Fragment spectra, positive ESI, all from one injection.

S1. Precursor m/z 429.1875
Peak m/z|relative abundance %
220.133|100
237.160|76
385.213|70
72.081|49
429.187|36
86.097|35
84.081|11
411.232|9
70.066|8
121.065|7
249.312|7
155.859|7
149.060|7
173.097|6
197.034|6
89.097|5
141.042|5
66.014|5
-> By mass alone: 121.065 C8H9O+, 89.097 C5H13O+, 86.097 C5H12N+, 84.081 C5H10N+, 72.081 C4H10N+, 70.066 C4H8N+. Commonly read as 86.097 (leucine or isoleucine immonium), though other structures fit. Eluted at 3.4 min.

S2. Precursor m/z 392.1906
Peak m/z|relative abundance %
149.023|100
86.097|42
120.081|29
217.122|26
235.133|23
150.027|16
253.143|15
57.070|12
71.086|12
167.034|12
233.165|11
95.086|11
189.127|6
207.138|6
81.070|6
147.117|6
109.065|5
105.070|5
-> Ion formula probably C17H30NO9+. Estimated probability 0.68. Eluted at 3.5 min.
Fragment ions: 57.070 = C4H9+; 71.086 = C5H11+; 81.070 = C6H9+; 95.086 = C7H11+; 105.070 = C8H9+; 109.065 = C7H9O+; 147.117 = C11H15+; 149.023 = C8H5O3+; 167.034 = C8H7O4+; 189.127 = C13H17O+; 207.138 = C13H19O2+ (C4H11NO7 lost); 217.122 = C14H17O2+ (C3H13NO7 lost); 235.133 = C14H19O3+ (C3H11NO6 lost); 253.143 = C14H21O4+ (C3H9NO5 lost)

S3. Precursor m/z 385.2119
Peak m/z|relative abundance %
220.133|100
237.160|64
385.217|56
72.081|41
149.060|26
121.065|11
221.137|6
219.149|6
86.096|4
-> Ranked ion formulas (unconfirmed): C22H29N2O4+, score 0.90. Top candidate: [M+H]+ of C22H28N2O4. Under C22H29N2O4+: peaks explained: 237.160 C13H21N2O2+, 220.133 C13H18NO2+, 219.149 C13H19N2O+, 149.060 C9H9O2+, 121.065 C8H9O+, 86.096 C5H12N+, 72.081 C4H10N+. Eluted at 3.5 min.

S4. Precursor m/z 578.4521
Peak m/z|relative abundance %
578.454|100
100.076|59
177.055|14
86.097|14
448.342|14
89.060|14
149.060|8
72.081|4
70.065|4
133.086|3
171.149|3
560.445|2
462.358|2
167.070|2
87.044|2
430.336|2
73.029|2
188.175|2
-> Likely formula C33H59N3O5 ([M+H]+, ion C33H60N3O5+). Estimated probability 0.74. Eluted at 3.7 min.
Chance of each structure for C33H59N3O5 [M+H]+: CC(=O)NCCCCNCCCNC(=O)CCC(C)C1CCC2C3C(O)C(O)C4CC(O)CCC4(C)C3CCC12C 41%; CC(=O)NCCCNCCCCNC(=O)CCC(C)C1CCC2C3C(O)CC4CC(O)CCC4(C)C3CC(O)C12C (in silico) 4%; N-acetyl-spermidine-CA, CC(=O)NCCCCNCCCNC(=O)CCC(C)C1CCC2C3C(O)CC4CC(O)CCC4(C)C3CC(O)C12C 4%; something else 51%
Fragment ions: 70.065 = C4H8N+; 72.081 = C4H10N+; 86.097 = C5H12N+; 100.076 = C5H10NO+; 149.060 = C9H9O2+; 167.070 = C9H11O3+; 171.149 = C9H19N2O+; 177.055 = C10H9O3+; 448.342 = C27H46NO4+ (C6H14N2O lost); 462.358 = C28H48NO4+ (C5H12N2O lost); 560.445 = C33H58N3O4+ (H2O lost); 578.454 = precursor

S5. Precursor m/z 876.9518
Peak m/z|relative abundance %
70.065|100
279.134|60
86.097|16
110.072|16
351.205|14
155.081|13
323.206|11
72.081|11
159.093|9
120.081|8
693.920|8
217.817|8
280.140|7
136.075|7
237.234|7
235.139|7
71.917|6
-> By mass alone: 120.081 C8H10N+, 86.097 C5H12N+, 72.081 C4H10N+, 70.065 C4H8N+. Commonly read as 86.097 (leucine or isoleucine immonium), 70.065 (proline immonium), though other structures fit. Eluted at 3.7 min.

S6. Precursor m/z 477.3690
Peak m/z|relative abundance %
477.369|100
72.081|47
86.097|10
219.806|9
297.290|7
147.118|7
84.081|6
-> Likely formula C28H48N2O4 ([M+H]+, ion C28H49N2O4+). A better scan would help confirm this. Estimated probability 0.73. Eluted at 3.8 min.
Fragment ions: 72.081 = C4H10N+; 84.081 = C5H10N+; 86.097 = C5H12N+; 297.290 = C18H37N2O+ (C10H12O3 lost); 477.369 = precursor

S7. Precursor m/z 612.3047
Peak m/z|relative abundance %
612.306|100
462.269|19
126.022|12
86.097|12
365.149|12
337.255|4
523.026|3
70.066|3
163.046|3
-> By mass alone: 86.097 C5H12N+, 70.066 C4H8N+. Commonly read as 86.097 (leucine or isoleucine immonium), 70.066 (proline immonium), though other structures fit. Eluted at 3.9 min.

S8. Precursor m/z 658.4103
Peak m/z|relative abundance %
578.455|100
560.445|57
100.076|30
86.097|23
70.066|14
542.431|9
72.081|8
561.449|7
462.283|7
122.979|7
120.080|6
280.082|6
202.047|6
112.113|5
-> Ion formula probably C33H60N3O8S+. Estimated probability 0.61. Eluted at 3.9 min.
Chance of each structure for C33H59N3O8S [M+H]+: CC(=O)NCCCCNCCCNC(=O)CCC(C)C1CCC2C3C(O)CC4CC(OS(=O)(=O)O)CCC4(C)C3CC(O)C12C (in silico) 8%; CC(=O)NCCCNCCCCNC(=O)CCC(C)C1CCC2C3C(O)CC4CC(OS(=O)(=O)O)CCC4(C)C3CC(O)C12C (in silico) 4%; CC(=O)NCCCCNCCCNC(=O)CCC(C)C1CCC2C3C(OS(=O)(=O)O)CC4CC(O)CCC4(C)C3CC(O)C12C (in silico) 3%; something else 85%
Fragment ions: 70.066 = C4H8N+; 72.081 = C4H10N+; 86.097 = C5H12N+; 100.076 = C5H10NO+; 112.113 = C7H14N+; 120.080 = C8H10N+; 202.047 = C6H8N3O5+; 280.082 = C13H14NO6+; 560.445 = C33H58N3O4+ (H2O4S lost); 578.455 = C33H60N3O5+ (SO3 lost)

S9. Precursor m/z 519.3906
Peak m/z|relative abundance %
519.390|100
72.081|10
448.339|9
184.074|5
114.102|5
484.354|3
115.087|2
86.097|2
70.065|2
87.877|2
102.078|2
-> Neutral losses: H2O + NH3 to 484.354. By mass alone: 115.087 C5H11N2O+, 114.102 C5H12N3+, 86.097 C5H12N+, 72.081 C4H10N+, 70.065 C4H8N+. Commonly read as 70.065 (proline immonium), though other structures fit. Eluted at 4.0 min.

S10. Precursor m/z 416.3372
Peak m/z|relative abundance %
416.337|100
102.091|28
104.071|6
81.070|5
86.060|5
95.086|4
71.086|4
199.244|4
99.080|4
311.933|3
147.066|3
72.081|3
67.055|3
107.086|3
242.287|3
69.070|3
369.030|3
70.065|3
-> Ion formula probably C23H46NO5+. Estimated probability 0.55. Eluted at 4.0 min.
Chance of each structure: CCCCCCCCOC(=O)CCCCCCCCC(=O)OCC(COC)NC as [M+H]+ 13%; 16-undec-10-enyl-1,4,7,10,13-pentaoxa-16-azacyclooctadecane, C=CCCCCCCCCCN1CCOCCOCCOCCOCCOCC1 as [M+H]+ 9%; 2-methoxyethyl (Z,12R)-12-acetyloxyoctadec-9-enoate, CCCCCCC(CC=CCCCCCCCC(=O)OCCOC)OC(C)=O as [M+NH4]+ 8%; something else 70%
Fragment ions: 67.055 = C5H7+; 69.070 = C5H9+; 70.065 = C4H8N+; 71.086 = C5H11+; 72.081 = C4H10N+; 81.070 = C6H9+; 86.060 = C4H8NO+; 95.086 = C7H11+; 99.080 = C6H11O+; 102.091 = C5H12NO+; 104.071 = C4H10NO2+; 107.086 = C8H11+; 147.066 = C6H11O4+; 416.337 = precursor

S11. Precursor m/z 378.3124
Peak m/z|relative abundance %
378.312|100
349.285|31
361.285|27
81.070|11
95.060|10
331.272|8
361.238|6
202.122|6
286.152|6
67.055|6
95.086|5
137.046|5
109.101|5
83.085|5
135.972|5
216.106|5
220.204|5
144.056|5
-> Ranked ion formulas (unconfirmed): C22H40N3O2+, score 0.84. Top candidate: [M+H]+ of C22H39N3O2. Under C22H40N3O2+: assigned ions: 361.285 C22H37N2O2+, 349.285 C21H37N2O2+, 202.122 C13H16NO+, 144.056 C8H6N3+, 109.101 C8H13+, 95.086 C7H11+, 95.060 C5H7N2+, 83.085 C6H11+, 81.070 C6H9+, 67.055 C5H7+. Eluted at 4.1 min.

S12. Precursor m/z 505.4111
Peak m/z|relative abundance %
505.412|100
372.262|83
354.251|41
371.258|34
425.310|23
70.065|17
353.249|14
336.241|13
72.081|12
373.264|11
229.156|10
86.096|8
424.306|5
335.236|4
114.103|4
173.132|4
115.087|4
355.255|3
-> By mass alone: 86.096 C5H12N+, 72.081 C4H10N+, 70.065 C4H8N+. Commonly read as 70.065 (proline immonium), though other structures fit. Eluted at 4.2 min.

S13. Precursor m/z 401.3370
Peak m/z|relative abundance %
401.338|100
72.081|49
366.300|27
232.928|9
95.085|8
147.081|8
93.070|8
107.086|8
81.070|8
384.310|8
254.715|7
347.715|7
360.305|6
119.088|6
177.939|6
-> Ion formula probably C22H45N2O4+. Estimated probability 0.82. Eluted at 4.2 min.
Chance of each structure for C22H41NO4 [M+NH4]+: CCCCCCCCC=CCCCCCCCC(=O)NC(CO)C(=O)OC 13%; something else 87%
Fragment ions: 72.081 = C4H10N+; 81.070 = C6H9+; 93.070 = C7H9+; 95.085 = C7H11+; 107.086 = C8H11+; 147.081 = C10H11O+; 366.300 = C22H40NO3+ (H2O + NH3 lost); 384.310 = C22H42NO4+ (NH3 lost); 401.338 = precursor

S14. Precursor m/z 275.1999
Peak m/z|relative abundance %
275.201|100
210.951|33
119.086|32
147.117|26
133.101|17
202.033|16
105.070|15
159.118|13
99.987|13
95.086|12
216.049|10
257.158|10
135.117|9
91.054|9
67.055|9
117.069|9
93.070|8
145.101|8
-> Ion formula C18H27O2+; adduct and structure open. Estimated probability 0.90. Eluted at 4.5 min.
Fragment ions: 67.055 = C5H7+; 91.054 = C7H7+ (C11H20O2 lost); 93.070 = C7H9+ (C11H18O2 lost); 95.086 = C7H11+ (C11H16O2 lost); 105.070 = C8H9+ (C10H18O2 lost); 117.069 = C9H9+ (C9H18O2 lost); 119.086 = C9H11+ (C9H16O2 lost); 133.101 = C10H13+ (C8H14O2 lost); 135.117 = C10H15+ (C8H12O2 lost); 145.101 = C11H13+ (C7H14O2 lost); 147.117 = C11H15+ (C7H12O2 lost); 159.118 = C12H15+ (C6H12O2 lost); 275.201 = precursor

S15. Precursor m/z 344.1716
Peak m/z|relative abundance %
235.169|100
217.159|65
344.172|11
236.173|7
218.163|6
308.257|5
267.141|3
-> Ranked ion formulas (unconfirmed): C16H26NO7+, score 0.11. Eluted at 4.5 min.

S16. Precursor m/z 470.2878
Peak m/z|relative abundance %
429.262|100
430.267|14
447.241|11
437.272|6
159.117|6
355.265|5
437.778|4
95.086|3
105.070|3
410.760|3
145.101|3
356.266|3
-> Ion formula probably C26H41NNaO5+. This ion alone may not settle the call. Estimated probability 0.72. Eluted at 4.6 min.
Fragment ions: 159.117 = C12H15+; 355.265 = C24H35O2+ (C2H6NNaO3 lost)

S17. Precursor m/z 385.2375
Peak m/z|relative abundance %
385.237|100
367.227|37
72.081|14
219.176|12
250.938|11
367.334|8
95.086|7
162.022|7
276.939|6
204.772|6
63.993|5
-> Ion formula probably C24H33O4+. Eluted at 4.8 min.

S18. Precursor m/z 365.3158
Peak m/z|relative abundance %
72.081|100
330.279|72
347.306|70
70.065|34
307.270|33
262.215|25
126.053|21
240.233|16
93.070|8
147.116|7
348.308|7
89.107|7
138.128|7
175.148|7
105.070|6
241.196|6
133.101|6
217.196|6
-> Tentatively the lipid FA 18:3;O amide of putrescine (C22H40N2O2, [M+H]+). Estimated probability 0.79. Eluted at 4.9 min.
Fragment ions: 70.065 = C4H8N+; 72.081 = C4H10N+; 89.107 = C4H13N2+; 93.070 = C7H9+; 105.070 = C8H9+; 133.101 = C10H13+; 138.128 = C9H16N+; 147.116 = C11H15+; 175.148 = C13H19+ (C9H22N2O2 lost); 217.196 = C16H25+ (C6H16N2O2 lost); 240.233 = C15H30NO+ (C7H11NO lost); 330.279 = C22H36NO+ (H2O + NH3 lost); 347.306 = C22H39N2O+ (H2O lost)

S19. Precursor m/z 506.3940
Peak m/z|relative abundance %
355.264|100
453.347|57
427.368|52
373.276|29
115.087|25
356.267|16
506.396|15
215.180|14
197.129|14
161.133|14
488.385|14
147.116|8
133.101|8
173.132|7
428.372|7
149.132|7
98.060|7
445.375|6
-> Ion formula probably C29H52N3O4+. Likely class: Steroids and steroid derivatives. Estimated probability 0.55. Eluted at 5.0 min.
Chance of each structure for C29H51N3O4 [M+H]+: CC(CCC(=O)NCCCCNC(N)=O)C1CCC2C3CCC4CC(O)CCC4(C)C3CC(O)C12C 39%; something else 61%
Fragment ions: 98.060 = C5H8NO+; 115.087 = C5H11N2O+; 133.101 = C10H13+; 147.116 = C11H15+; 149.132 = C11H17+; 161.133 = C12H17+; 173.132 = C13H17+; 197.129 = C10H17N2O2+; 215.180 = C16H23+; 373.276 = C24H37O3+ (C5H15N3O lost); 427.368 = C28H47N2O+ (CH5NO3 lost); 453.347 = C29H45N2O2+ (2 H2O + NH3 lost); 488.385 = C29H50N3O3+ (H2O lost); 506.396 = precursor

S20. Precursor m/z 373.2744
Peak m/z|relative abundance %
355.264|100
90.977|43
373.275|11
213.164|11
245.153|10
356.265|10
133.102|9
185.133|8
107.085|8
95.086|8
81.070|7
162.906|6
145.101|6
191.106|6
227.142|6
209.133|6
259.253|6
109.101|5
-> Likely cholic acid, CC(CCC(=O)O)C1CCC2C3C(O)CC4CC(O)CCC4(C)C3CC(O)C12C or a close isomer (C24H40O5, [M+H-2H2O]+). Likely class: Steroids and steroid derivatives. Estimated probability 0.82. Eluted at 5.3 min.
Chance of each structure: cholic acid, CC(CCC(=O)O)C1CCC2C3C(O)CC4CC(O)CCC4(C)C3CC(O)C12C as [M+H-2H2O]+ 44%; Apocholic acid, CC(CCC(=O)O)C1CCC2=C3CCC4CC(O)CCC4(C)C3CC(O)C21C as [M+H-H2O]+ 10%; avicholic acid, CC(CCC(=O)O)C1C(O)CC2C3C(O)CC4CC(O)CCC4(C)C3CCC21C as [M+H-2H2O]+ 4%; 3alpha,12alpha,15alpha-Trihydroxy-5beta-cholan-24-oic Acid, CC(CCC(=O)O)C1CC(O)C2C3CCC4CC(O)CCC4(C)C3CC(O)C12C as [M+H-2H2O]+ 3%; something else 39%
Fragment ions: 81.070 = C6H9+; 95.086 = C7H11+; 107.085 = C8H11+; 109.101 = C8H13+; 133.102 = C10H13+; 145.101 = C11H13+; 185.133 = C14H17+ (C10H20O3 lost); 191.106 = C12H15O2+ (C12H22O lost); 213.164 = C16H21+ (C8H16O3 lost); 227.142 = C16H19O+ (C8H18O2 lost); 245.153 = C16H21O2+ (C8H16O lost); 355.264 = C24H35O2+ (H2O lost); 373.275 = precursor

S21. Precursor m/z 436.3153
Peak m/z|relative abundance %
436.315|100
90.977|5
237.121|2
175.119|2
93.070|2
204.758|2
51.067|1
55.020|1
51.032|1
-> Ion formula probably C22H43N3NaO4+. This ion alone may not settle the call. Eluted at 5.9 min.

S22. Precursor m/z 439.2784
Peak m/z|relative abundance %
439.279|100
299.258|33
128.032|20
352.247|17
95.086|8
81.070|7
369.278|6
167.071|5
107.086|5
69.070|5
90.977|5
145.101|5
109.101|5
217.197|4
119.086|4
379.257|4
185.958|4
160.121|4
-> Ion formula probably C21H40N2NaO6+. A better scan would help confirm this. Estimated probability 0.72. Eluted at 6.0 min.
Fragment ions: 69.070 = C5H9+; 81.070 = C6H9+; 95.086 = C7H11+; 107.086 = C8H11+; 109.101 = C8H13+; 119.086 = C9H11+; 128.032 = C3H7NNaO3+; 145.101 = C11H13+; 167.071 = C9H11O3+; 299.258 = C18H35O3+ (C3H5N2NaO3 lost); 379.257 = C19H36N2NaO4+ (C2H4O2 lost); 439.279 = precursor

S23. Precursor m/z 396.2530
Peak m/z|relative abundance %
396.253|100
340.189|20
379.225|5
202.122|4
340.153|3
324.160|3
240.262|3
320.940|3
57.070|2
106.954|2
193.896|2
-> Likely formula C25H33NO3 ([M+H]+, ion C25H34NO3+). Estimated probability 0.83. Eluted at 8.0 min.
Fragment ions: 57.070 = C4H9+; 202.122 = C13H16NO+ (C12H18O2 lost); 324.160 = C20H22NO3+ (C5H12 lost); 340.189 = C21H26NO3+ (C4H8 lost); 379.225 = C25H31O3+ (NH3 lost); 396.253 = precursor

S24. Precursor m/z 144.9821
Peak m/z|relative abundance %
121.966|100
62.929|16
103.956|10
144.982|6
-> Likely inorganic or metal-containing ion. Estimated probability 0.80. Eluted at 8.3 min.
